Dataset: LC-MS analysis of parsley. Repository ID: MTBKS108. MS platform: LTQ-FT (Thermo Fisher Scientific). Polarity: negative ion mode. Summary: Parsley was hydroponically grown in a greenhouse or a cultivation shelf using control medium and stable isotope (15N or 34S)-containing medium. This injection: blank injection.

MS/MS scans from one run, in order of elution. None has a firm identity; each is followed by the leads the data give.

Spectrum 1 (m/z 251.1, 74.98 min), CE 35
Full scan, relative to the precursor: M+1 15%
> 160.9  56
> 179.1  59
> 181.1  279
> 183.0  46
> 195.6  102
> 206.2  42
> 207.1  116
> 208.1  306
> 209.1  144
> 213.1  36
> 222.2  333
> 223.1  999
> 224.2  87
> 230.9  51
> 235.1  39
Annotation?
Composition C16H11O3-; not identified further. A better scan would help confirm this.

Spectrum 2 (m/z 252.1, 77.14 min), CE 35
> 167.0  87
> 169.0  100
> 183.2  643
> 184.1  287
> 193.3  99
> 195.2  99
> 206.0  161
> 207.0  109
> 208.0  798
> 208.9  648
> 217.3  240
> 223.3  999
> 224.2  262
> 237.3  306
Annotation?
Tentative composition C16H11O3-. The selected precursor is its M+1 isotope peak.

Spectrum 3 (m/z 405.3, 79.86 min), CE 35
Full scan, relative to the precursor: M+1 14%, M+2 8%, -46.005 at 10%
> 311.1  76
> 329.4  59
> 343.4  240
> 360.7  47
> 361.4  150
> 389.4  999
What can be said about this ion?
Tentative composition C21H41O5S-. The call may need more than this one scan.

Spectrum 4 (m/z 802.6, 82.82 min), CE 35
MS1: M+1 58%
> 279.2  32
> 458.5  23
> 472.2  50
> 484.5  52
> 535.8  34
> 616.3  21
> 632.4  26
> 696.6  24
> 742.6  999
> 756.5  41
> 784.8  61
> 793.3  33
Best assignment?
Tentative composition C43H81NO10P-. The call may need more than this one scan.

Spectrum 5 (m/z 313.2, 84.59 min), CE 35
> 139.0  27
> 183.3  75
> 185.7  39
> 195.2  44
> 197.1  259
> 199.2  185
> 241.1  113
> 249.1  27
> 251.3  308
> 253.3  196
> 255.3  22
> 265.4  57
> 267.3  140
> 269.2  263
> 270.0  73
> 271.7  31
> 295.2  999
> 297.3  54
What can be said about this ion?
Tentative composition C18H33O4-. The call may need more than this one scan.

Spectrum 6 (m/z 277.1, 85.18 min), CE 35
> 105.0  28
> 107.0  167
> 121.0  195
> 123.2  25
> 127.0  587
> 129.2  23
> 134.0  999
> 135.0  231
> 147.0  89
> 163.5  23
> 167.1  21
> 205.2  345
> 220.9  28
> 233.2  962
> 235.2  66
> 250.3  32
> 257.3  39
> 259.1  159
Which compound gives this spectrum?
Tentative composition C16H21O4-. A better scan would help confirm this.

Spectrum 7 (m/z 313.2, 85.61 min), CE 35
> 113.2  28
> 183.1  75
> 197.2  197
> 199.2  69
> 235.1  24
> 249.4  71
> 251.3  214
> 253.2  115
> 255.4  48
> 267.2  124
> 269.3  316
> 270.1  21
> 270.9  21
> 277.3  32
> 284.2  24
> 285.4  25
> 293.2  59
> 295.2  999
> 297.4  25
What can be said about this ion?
Tentative composition C18H33O4-. The call may need more than this one scan.

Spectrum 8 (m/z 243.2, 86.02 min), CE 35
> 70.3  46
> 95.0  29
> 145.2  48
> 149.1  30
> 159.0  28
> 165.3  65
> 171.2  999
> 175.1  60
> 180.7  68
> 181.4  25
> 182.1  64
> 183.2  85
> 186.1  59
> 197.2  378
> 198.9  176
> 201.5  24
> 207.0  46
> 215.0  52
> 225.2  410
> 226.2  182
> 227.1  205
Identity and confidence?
Tentative composition C14H27O3-. A better scan would help confirm this.

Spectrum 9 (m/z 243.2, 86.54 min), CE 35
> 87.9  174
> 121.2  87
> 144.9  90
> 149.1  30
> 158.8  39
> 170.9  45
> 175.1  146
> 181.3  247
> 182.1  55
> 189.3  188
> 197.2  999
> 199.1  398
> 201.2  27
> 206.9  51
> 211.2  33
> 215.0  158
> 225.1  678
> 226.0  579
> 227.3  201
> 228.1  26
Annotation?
Tentative composition C14H27O3-. A better scan would help confirm this.

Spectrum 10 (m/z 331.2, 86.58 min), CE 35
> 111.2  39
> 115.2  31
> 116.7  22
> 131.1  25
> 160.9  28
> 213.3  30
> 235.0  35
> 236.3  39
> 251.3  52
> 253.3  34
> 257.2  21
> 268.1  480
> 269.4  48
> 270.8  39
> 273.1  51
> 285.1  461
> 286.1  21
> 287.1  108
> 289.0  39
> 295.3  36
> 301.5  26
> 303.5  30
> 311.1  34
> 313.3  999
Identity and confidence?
Tentative composition C18H35O5-. This ion alone may not settle the call.

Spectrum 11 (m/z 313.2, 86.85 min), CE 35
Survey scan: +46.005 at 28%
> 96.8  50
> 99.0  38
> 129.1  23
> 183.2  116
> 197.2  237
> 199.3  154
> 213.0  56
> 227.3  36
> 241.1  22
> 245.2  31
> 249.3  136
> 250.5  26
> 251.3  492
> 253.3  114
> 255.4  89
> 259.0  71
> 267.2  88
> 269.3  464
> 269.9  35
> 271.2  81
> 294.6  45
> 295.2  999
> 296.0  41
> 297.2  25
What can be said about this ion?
Tentative composition C18H33O4-. This ion alone may not settle the call.

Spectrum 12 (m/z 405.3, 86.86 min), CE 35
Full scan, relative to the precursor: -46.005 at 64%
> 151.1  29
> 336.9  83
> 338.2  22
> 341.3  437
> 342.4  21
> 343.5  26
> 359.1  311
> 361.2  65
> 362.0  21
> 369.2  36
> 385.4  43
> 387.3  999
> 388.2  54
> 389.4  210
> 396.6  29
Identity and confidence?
Tentative composition C21H41O5S-. The call may need more than this one scan.

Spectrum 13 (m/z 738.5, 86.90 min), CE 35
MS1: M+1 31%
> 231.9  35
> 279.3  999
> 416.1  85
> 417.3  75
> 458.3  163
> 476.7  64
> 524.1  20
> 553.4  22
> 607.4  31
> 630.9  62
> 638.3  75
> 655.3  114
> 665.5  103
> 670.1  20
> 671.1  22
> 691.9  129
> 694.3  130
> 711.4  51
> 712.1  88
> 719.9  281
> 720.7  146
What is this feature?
Composition C41H73NO8P-; not identified further. A better scan would help confirm this.

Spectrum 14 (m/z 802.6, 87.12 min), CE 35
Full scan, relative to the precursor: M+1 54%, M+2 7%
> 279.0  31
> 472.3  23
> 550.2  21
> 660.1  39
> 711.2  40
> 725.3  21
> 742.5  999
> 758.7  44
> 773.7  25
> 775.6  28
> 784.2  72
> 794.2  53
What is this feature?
Tentative composition C43H81NO10P-. The call may need more than this one scan.

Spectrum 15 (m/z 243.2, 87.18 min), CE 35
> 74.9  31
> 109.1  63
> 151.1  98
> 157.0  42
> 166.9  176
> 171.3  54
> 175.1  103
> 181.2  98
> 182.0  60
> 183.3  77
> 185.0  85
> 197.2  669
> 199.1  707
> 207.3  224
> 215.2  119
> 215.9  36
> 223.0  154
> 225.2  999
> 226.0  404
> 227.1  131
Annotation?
Tentative composition C14H27O3-. A better scan would help confirm this.

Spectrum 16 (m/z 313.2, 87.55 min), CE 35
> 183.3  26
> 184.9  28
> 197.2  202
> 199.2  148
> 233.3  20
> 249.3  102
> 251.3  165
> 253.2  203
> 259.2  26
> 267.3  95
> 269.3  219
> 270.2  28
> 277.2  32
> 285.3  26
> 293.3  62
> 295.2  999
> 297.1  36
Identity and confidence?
Tentative composition C18H33O4-. This ion alone may not settle the call.
